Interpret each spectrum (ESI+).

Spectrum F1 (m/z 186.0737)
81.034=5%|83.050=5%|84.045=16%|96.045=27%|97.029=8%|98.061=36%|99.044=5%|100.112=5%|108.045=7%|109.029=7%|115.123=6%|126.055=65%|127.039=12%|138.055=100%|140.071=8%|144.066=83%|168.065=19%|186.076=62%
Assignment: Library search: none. No confident formula. Small ions: 144.066 C6H10NO3+. Observed at 0.6 min.

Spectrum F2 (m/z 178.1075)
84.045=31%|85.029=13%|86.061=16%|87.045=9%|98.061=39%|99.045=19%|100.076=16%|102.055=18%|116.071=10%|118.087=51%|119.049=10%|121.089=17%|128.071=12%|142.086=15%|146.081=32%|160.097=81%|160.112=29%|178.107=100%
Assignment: Likely formula C7H15NO4 ([M+H]+, ion C7H16NO4+). Observed at 0.6 min.
Annotated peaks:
  m/z 178.107 precursor
  m/z 160.097 C7H14NO3+ (H2O lost)
  m/z 146.081 C6H12NO3+ (CH4O lost)
  m/z 142.086 C7H12NO2+ (2 H2O lost)
  m/z 128.071 C6H10NO2+ (CH6O2 lost)
  m/z 118.087 C5H12NO2+ (C2H4O2 lost)
  m/z 116.071 C5H10NO2+ (C2H6O2 lost)
  m/z 102.055 C4H8NO2+ (C3H8O2 lost)
  m/z 100.076 C5H10NO+ (C2H6O3 lost)
  m/z 99.045 C5H7O2+ (C2H9NO2 lost)
  m/z 98.061 C5H8NO+ (C2H8O3 lost)
  m/z 87.045 C4H7O2+ (C3H9NO2 lost)
  m/z 86.061 C4H8NO+ (C3H8O3 lost)
  m/z 85.029 C4H5O2+ (C3H11NO2 lost)
  m/z 84.045 C4H6NO+ (C3H10O3 lost)

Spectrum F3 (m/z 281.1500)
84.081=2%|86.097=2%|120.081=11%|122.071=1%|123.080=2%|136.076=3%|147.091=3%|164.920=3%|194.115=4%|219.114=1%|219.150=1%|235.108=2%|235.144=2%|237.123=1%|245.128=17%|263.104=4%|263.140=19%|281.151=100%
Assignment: Likely formula C14H20N2O4 ([M+H]+, ion C14H21N2O4+). Observed at 0.7 min.
Annotated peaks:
  m/z 281.151 precursor
  m/z 263.140 C14H19N2O3+ (H2O lost)
  m/z 245.128 C14H17N2O2+ (2 H2O lost)
  m/z 237.123 C12H17N2O3+ (C2H4O lost)
  m/z 235.144 C13H19N2O2+ (CH2O2 lost)
  m/z 235.108 C12H15N2O3+ (C2H6O lost)
  m/z 219.150 C13H19N2O+ (CH2O3 lost)
  m/z 219.114 C12H15N2O2+ (C2H6O2 lost)
  m/z 147.091 C9H11N2+ (C5H10O4 lost)
  m/z 136.076 C8H10NO+ (C6H11NO3 lost)
  m/z 120.081 C8H10N+ (C6H11NO4 lost)
  m/z 86.097 C5H12N+ (C9H9NO4 lost)
  m/z 84.081 C5H10N+ (C9H11NO4 lost)

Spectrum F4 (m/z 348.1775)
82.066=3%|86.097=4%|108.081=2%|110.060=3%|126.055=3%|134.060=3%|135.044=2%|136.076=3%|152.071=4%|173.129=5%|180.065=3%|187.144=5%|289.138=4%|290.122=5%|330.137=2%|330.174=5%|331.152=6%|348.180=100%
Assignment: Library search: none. No confident formula. Neutral losses: NH3 to 331.152. Small ions: 173.129 C8H17N2O2+, 152.071 C8H10NO2+, 126.055 C6H8NO2+, 110.060 C6H8NO+, 108.081 C7H10N+, 86.097 C5H12N+, 82.066 C5H8N+. Observed at 0.7 min.

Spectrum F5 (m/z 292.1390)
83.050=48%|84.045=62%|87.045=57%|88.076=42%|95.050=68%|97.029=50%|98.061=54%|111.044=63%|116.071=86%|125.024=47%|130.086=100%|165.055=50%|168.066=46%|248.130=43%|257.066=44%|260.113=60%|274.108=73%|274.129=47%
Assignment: Best ion formula, uncertain: C12H22NO7+. Observed at 0.9 min.
Annotated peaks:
  m/z 274.129 C12H20NO6+ (H2O lost)
  m/z 165.055 C9H9O3+ (C3H13NO4 lost)
  m/z 130.086 C6H12NO2+ (C6H10O5 lost)
  m/z 125.024 C6H5O3+ (C6H17NO4 lost)
  m/z 116.071 C5H10NO2+ (C7H12O5 lost)
  m/z 111.044 C6H7O2+ (C6H15NO5 lost)
  m/z 98.061 C5H8NO+ (C7H14O6 lost)
  m/z 97.029 C5H5O2+ (C7H17NO5 lost)
  m/z 95.050 C6H7O+ (C6H15NO6 lost)
  m/z 88.076 C4H10NO+
  m/z 87.045 C4H7O2+
  m/z 84.045 C4H6NO+
  m/z 83.050 C5H7O+
Possible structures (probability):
  COC(=O)C1C(OC)OC(O)C2C(C)OC(=O)CC12 as [M+NH4]+ (14%)
  CC(=O)NC1C(OCC=CCO)OC(CO)C(O)C1O as [M+H]+ (3%)
  other (83%)

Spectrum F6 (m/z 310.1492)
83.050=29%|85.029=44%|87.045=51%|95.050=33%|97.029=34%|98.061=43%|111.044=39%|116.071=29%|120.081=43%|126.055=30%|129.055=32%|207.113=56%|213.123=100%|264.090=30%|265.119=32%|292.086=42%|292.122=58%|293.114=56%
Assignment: Best ion formula, uncertain: C12H24NO8+. This ion alone may not settle the call. Observed at 1.0 min.
Annotated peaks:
  m/z 129.055 C6H9O3+ (C6H15NO5 lost)
  m/z 126.055 C6H8NO2+ (C6H16O6 lost)
  m/z 120.081 C8H10N+ (C4H14O8 lost)
  m/z 116.071 C5H10NO2+ (C7H14O6 lost)
  m/z 111.044 C6H7O2+ (C6H17NO6 lost)
  m/z 98.061 C5H8NO+
  m/z 97.029 C5H5O2+
  m/z 95.050 C6H7O+
  m/z 87.045 C4H7O2+
  m/z 85.029 C4H5O2+
  m/z 83.050 C5H7O+

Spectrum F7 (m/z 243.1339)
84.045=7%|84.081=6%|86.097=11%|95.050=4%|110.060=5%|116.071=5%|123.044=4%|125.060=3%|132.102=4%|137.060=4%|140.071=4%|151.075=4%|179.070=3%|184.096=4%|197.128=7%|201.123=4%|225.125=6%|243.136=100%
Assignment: Likely formula C11H18N2O4 ([M+H]+, ion C11H19N2O4+). Observed at 1.1 min.
Annotated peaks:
  m/z 243.136 precursor
  m/z 225.125 C11H17N2O3+ (H2O lost)
  m/z 197.128 C10H17N2O2+ (CH2O2 lost)
  m/z 179.070 C10H11O3+ (CH8N2O lost)
  m/z 151.075 C9H11O2+ (C2H8N2O2 lost)
  m/z 140.071 C7H10NO2+ (C4H9NO2 lost)
  m/z 137.060 C8H9O2+ (C3H10N2O2 lost)
  m/z 132.102 C6H14NO2+ (C5H5NO2 lost)
  m/z 125.060 C7H9O2+ (C4H10N2O2 lost)
  m/z 123.044 C7H7O2+ (C4H12N2O2 lost)
  m/z 116.071 C5H10NO2+ (C6H9NO2 lost)
  m/z 110.060 C6H8NO+ (C5H11NO3 lost)
  m/z 95.050 C6H7O+ (C5H12N2O3 lost)
  m/z 86.097 C5H12N+ (C6H7NO4 lost)
  m/z 84.081 C5H10N+ (C6H9NO4 lost)
  m/z 84.045 C4H6NO+ (C7H13NO3 lost)

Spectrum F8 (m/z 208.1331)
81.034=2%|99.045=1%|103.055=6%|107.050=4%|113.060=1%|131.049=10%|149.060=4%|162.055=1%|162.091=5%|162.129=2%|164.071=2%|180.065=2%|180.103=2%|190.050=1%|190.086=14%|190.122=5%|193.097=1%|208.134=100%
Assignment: Ion formula C12H18NO2+; adduct and structure open. Observed at 1.1 min.
Annotated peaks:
  m/z 208.134 precursor
  m/z 180.103 C10H14NO2+ (C2H4 lost)
  m/z 164.071 C9H10NO2+ (C3H8 lost)
  m/z 162.129 C11H16N+ (CH2O2 lost)
  m/z 162.091 C10H12NO+ (C2H6O lost)
  m/z 149.060 C9H9O2+ (C3H9N lost)
  m/z 131.049 C9H7O+ (C3H11NO lost)
  m/z 113.060 C6H9O2+ (C6H9N lost)
  m/z 107.050 C7H7O+ (C5H11NO lost)
  m/z 103.055 C8H7+ (C4H11NO2 lost)
  m/z 99.045 C5H7O2+ (C7H11N lost)
  m/z 81.034 C5H5O+ (C7H13NO lost)

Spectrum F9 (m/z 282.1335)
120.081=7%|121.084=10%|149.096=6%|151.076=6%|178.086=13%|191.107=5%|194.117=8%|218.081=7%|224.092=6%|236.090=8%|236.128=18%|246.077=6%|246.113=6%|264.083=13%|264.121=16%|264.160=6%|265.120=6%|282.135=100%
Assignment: Likely formula C14H19NO5 ([M+H]+, ion C14H20NO5+). Observed at 1.2 min.
Annotated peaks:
  m/z 282.135 precursor
  m/z 246.113 C14H16NO3+ (2 H2O lost)
  m/z 236.128 C13H18NO3+ (CH2O2 lost)
  m/z 224.092 C11H14NO4+ (C3H6O lost)
  m/z 218.081 C12H12NO3+ (C2H8O2 lost)
  m/z 194.117 C11H16NO2+ (C3H4O3 lost)
  m/z 191.107 C12H15O2+ (C2H5NO3 lost)
  m/z 178.086 C10H12NO2+ (C4H8O3 lost)
  m/z 151.076 C9H11O2+ (C5H9NO3 lost)
  m/z 149.096 C10H13O+ (C4H7NO4 lost)
  m/z 120.081 C8H10N+ (C6H10O5 lost)

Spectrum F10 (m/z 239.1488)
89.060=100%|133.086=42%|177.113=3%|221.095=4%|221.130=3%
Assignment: Likely pentaethylene glycol, OCCOCCOCCOCCOCCO (C10H22O6, [M+H]+). Class: Organooxygen compounds. Observed at 1.3 min.
Annotated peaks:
  m/z 133.086 C6H13O3+ (*CCOCCOCCO)
  m/z 89.060 C4H9O2+ (*CCOCCO)
Possible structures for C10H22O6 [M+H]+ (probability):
  pentaethylene glycol, OCCOCCOCCOCCOCCO (83%)
  other (17%)

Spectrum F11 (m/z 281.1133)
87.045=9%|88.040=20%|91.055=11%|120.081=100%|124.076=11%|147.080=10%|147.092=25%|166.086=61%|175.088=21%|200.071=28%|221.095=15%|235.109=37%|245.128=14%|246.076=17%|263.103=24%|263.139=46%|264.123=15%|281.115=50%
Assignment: Likely Asp-Phe, NC(CC(=O)O)C(=O)NC(Cc1ccccc1)C(=O)O or a close isomer (C13H16N2O5, [M+H]+). Observed at 2.6 min.
Annotated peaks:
  m/z 281.115 precursor
  m/z 263.103 C13H15N2O4+ (H2O lost)
  m/z 246.076 C13H12NO4+ (H2O + NH3 lost)
  m/z 235.109 C12H15N2O3+ (CH2O2 lost)
  m/z 200.071 C12H10NO2+ (CH7NO3 lost)
  m/z 175.088 C10H11N2O+ (C3H6O4 lost)
  m/z 166.086 C9H12NO2+ (C4H5NO3 lost)
  m/z 147.092 C9H11N2+ (C4H6O5 lost)
  m/z 147.080 C10H11O+ (C3H6N2O4 lost)
  m/z 124.076 C7H10NO+ (C6H7NO4 lost)
  m/z 120.081 C8H10N+ (C5H7NO5 lost)
  m/z 91.055 C7H7+ (C6H10N2O5 lost)
  m/z 88.040 C3H6NO2+ (C10H11NO3 lost)
  m/z 87.045 C4H7O2+ (C9H10N2O3 lost)
Possible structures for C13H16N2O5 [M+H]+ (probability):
  Asp-Phe, NC(CC(=O)O)C(=O)NC(Cc1ccccc1)C(=O)O (79%)
  beta-aspartyl-phenylalanine, NC(CC(=O)NC(Cc1ccccc1)C(=O)O)C(=O)O (3%)
  other (18%)

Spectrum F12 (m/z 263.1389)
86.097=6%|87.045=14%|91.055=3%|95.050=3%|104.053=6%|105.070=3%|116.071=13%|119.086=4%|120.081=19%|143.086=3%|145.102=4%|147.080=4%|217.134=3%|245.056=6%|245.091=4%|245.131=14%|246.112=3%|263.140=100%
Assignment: Likely formula C14H18N2O3 ([M+H]+, ion C14H19N2O3+). Observed at 2.8 min.
Annotated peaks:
  m/z 263.140 precursor
  m/z 217.134 C13H17N2O+ (CH2O2 lost)
  m/z 147.080 C10H11O+ (C4H8N2O2 lost)
  m/z 145.102 C11H13+ (C3H6N2O3 lost)
  m/z 143.086 C11H11+ (C3H8N2O3 lost)
  m/z 120.081 C8H10N+ (C6H9NO3 lost)
  m/z 119.086 C9H11+ (C5H8N2O3 lost)
  m/z 116.071 C5H10NO2+ (C9H9NO lost)
  m/z 105.070 C8H9+ (C6H10N2O3 lost)
  m/z 95.050 C6H7O+ (C8H12N2O2 lost)
  m/z 91.055 C7H7+ (C7H12N2O3 lost)
  m/z 87.045 C4H7O2+ (C10H12N2O lost)
  m/z 86.097 C5H12N+ (C9H7NO3 lost)
Possible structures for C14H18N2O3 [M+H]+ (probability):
  Prolylyphenylalanine, O=C(O)C(Cc1ccccc1)NC(=O)C1CCCN1 (7%)
  Methohexital, C=CCC1(C(C)C#CCC)C(=O)NC(=O)N(C)C1=O (5%)
  other (88%)

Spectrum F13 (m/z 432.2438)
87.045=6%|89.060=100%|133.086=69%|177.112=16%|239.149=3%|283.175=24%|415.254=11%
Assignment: Best ion formula, uncertain: C17H38NO11+. Observed at 3.1 min.
Annotated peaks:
  m/z 283.175 C12H27O7+ (C5H11NO4 lost)
  m/z 177.112 C8H17O4+
  m/z 133.086 C6H13O3+
  m/z 89.060 C4H9O2+
  m/z 87.045 C4H7O2+
Possible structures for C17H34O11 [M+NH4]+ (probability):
  O=C(O)OCCOCCOCCOCCOCCOCCOCCOCCO (49%)
  other (51%)

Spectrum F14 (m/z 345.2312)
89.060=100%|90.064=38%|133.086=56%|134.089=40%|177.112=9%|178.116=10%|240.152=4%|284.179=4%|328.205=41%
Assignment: Likely heptaethylene glycol, OCCOCCOCCOCCOCCOCCOCCO (C14H30O8, [M+NH4]+). Class: Organooxygen compounds. What was isolated is the M+1 isotope of that ion. Observed at 3.1 min.

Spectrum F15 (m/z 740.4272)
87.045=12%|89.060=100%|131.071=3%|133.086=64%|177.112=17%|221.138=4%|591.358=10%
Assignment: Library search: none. No confident formula. Small ions: 133.086 C6H13O3+, 89.060 C4H9O2+, 87.045 C4H7O2+. Observed at 4.5 min.

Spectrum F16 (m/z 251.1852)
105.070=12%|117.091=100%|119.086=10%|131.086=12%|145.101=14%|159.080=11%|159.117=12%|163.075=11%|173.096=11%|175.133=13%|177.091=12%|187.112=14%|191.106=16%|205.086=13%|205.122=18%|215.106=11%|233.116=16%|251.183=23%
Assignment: Likely formula C12H26O5 ([M+H]+, ion C12H27O5+). Observed at 4.6 min.

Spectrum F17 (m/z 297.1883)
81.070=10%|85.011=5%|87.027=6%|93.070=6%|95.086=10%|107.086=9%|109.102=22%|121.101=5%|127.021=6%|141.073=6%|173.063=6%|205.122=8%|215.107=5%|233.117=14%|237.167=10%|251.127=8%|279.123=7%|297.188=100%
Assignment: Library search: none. No confident formula. Neutral losses: C2H4O2 to 237.167. Small ions: 121.101 C9H13+, 109.102 C8H13+, 107.086 C8H11+, 95.086 C7H11+, 93.070 C7H9+, 81.070 C6H9+. Observed at 5.2 min.

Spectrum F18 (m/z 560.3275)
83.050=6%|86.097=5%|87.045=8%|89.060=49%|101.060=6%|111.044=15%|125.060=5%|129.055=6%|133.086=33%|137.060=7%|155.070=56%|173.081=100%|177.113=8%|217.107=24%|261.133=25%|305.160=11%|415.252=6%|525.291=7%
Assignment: [M+NH4]+ of C24H46O13; a weak lead is O=C(O)CCCCC(=O)OCCOCCOCCOCCOCCOCCOCCOCCOCCO or something close to it. Observed at 5.2 min.
Annotated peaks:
  m/z 525.291 C24H45O12+ (H2O + NH3 lost)
  m/z 305.160 C14H25O7+
  m/z 261.133 C12H21O6+
  m/z 217.107 C10H17O5+
  m/z 177.113 C8H17O4+
  m/z 173.081 C8H13O4+
  m/z 155.070 C8H11O3+
  m/z 137.060 C8H9O2+
  m/z 133.086 C6H13O3+
  m/z 129.055 C6H9O3+
  m/z 125.060 C7H9O2+
  m/z 111.044 C6H7O2+
  m/z 101.060 C5H9O2+
  m/z 89.060 C4H9O2+
  m/z 87.045 C4H7O2+
  m/z 83.050 C5H7O+
Possible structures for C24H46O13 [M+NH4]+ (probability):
  O=C(O)CCCCC(=O)OCCOCCOCCOCCOCCOCCOCCOCCOCCO (41%)
  other (59%)

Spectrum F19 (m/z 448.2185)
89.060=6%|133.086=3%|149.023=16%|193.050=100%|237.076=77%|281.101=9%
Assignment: [M+NH4]+ of C20H30O10; a weak lead is O=C(OCCOCCOCCO)c1ccc(C(=O)OCCOCCOCCO)cc1 or something close to it. Observed at 5.5 min.
Annotated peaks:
  m/z 237.076 C12H13O5+
  m/z 193.050 C10H9O4+
  m/z 149.023 C8H5O3+
  m/z 89.060 C4H9O2+
Possible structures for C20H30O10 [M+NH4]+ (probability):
  O=C(OCCOCCOCCO)c1ccc(C(=O)OCCOCCOCCO)cc1 (18%)
  O=C(OCCOCCOCCO)c1ccccc1C(=O)OCCOCCOCCO (15%)
  other (67%)

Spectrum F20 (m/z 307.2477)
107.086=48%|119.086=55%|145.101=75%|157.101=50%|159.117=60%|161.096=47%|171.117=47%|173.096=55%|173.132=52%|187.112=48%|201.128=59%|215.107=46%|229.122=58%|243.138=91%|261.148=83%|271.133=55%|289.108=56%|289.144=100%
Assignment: Best ion formula, uncertain: C16H35O5+. This spectrum alone may not be enough to confirm it. Observed at 6.0 min.

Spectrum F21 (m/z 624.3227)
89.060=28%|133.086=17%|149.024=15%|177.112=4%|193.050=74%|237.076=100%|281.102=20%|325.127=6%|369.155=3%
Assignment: [M+NH4]+ of C28H46O14; a weak lead is O=C(OCCOCCOCCOCCOCCO)c1ccc(C(=O)OCCOCCOCCOCCOCCO)cc1 or something close to it. Observed at 6.1 min.
Annotated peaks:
  m/z 281.102 C14H17O6+
  m/z 237.076 C12H13O5+
  m/z 193.050 C10H9O4+
  m/z 149.024 C8H5O3+
  m/z 133.086 C6H13O3+
  m/z 89.060 C4H9O2+
Possible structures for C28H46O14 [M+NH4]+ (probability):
  O=C(OCCOCCOCCOCCOCCO)c1ccc(C(=O)OCCOCCOCCOCCOCCO)cc1 (33%)
  O=C(OCCOCCOCCOCCOCCO)c1ccccc1C(=O)OCCOCCOCCOCCOCCO (in silico) (4%)
  other (63%)

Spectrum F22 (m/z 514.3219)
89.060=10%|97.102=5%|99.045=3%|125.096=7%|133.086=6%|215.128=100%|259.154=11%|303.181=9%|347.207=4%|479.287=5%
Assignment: Likely formula C23H44O11 ([M+NH4]+, ion C23H48NO11+). Observed at 6.5 min.
Annotated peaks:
  m/z 479.287 C23H43O10+ (H2O + NH3 lost)
  m/z 215.128 C11H19O4+
  m/z 133.086 C6H13O3+
  m/z 125.096 C8H13O+
  m/z 97.102 C7H13+
  m/z 89.060 C4H9O2+

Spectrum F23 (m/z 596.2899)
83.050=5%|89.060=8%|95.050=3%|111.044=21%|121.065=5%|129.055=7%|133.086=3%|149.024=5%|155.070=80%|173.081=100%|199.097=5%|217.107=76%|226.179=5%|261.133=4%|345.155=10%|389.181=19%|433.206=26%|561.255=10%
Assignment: Likely formula C26H42O14 ([M+NH4]+, ion C26H46NO14+). Observed at 7.2 min.
Annotated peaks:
  m/z 561.255 C26H41O13+ (H2O + NH3 lost)
  m/z 389.181 C18H29O9+
  m/z 345.155 C16H25O8+
  m/z 217.107 C10H17O5+
  m/z 199.097 C10H15O4+
  m/z 173.081 C8H13O4+
  m/z 155.070 C8H11O3+
  m/z 149.024 C8H5O3+
  m/z 129.055 C6H9O3+
  m/z 121.065 C8H9O+
  m/z 111.044 C6H7O2+
  m/z 89.060 C4H9O2+
  m/z 83.050 C5H7O+
Possible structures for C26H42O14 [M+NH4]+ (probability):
  O=C(O)CCCCC(=O)OCCOCCOC(=O)CCCCC(=O)OCCOCCOC(=O)CCCCC(=O)O (in silico) (19%)
  other (81%)

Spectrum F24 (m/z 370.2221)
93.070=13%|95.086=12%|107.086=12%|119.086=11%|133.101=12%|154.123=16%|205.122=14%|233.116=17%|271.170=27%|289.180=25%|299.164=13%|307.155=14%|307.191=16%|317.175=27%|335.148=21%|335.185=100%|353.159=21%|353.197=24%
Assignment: Likely formula C19H28O6 ([M+NH4]+, ion C19H32NO6+). Observed at 7.3 min.
Annotated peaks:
  m/z 353.197 C19H29O6+ (NH3 lost)
  m/z 317.175 C19H25O4+ (2 H2O + NH3 lost)
  m/z 307.191 C18H27O4+ (CH5NO2 lost)
  m/z 307.155 C17H23O5+ (C2H9NO lost)
  m/z 289.180 C18H25O3+ (CH7NO3 lost)
  m/z 271.170 C18H23O2+ (CH9NO4 lost)
  m/z 205.122 C13H17O2+ (C6H15NO4 lost)
  m/z 154.123 C9H16NO+
  m/z 133.101 C10H13+
  m/z 119.086 C9H11+
  m/z 107.086 C8H11+
  m/z 95.086 C7H11+
  m/z 93.070 C7H9+

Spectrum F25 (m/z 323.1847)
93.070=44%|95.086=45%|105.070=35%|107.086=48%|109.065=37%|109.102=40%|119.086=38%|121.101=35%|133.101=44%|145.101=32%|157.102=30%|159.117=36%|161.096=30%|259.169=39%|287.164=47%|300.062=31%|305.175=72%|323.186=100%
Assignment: Likely formula C18H26O5 ([M+H]+, ion C18H27O5+). Observed at 7.8 min.
Annotated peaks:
  m/z 323.186 precursor
  m/z 161.096 C11H13O+ (C7H14O4 lost)
  m/z 159.117 C12H15+ (C6H12O5 lost)
  m/z 157.102 C12H13+ (C6H14O5 lost)
  m/z 145.101 C11H13+ (C7H14O5 lost)
  m/z 133.101 C10H13+ (C8H14O5 lost)
  m/z 121.101 C9H13+
  m/z 119.086 C9H11+
  m/z 109.102 C8H13+
  m/z 109.065 C7H9O+
  m/z 107.086 C8H11+
  m/z 105.070 C8H9+
  m/z 95.086 C7H11+
  m/z 93.070 C7H9+

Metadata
Source given for the study: environmental samples
MS platform: Q Exactive
Preparation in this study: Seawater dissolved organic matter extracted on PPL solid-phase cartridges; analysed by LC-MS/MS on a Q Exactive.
Run details: material: seawater dissolved organic matter (PPL extract); extract: PPL solid phase extraction; setting: coastal survey (MBHUI)
Project: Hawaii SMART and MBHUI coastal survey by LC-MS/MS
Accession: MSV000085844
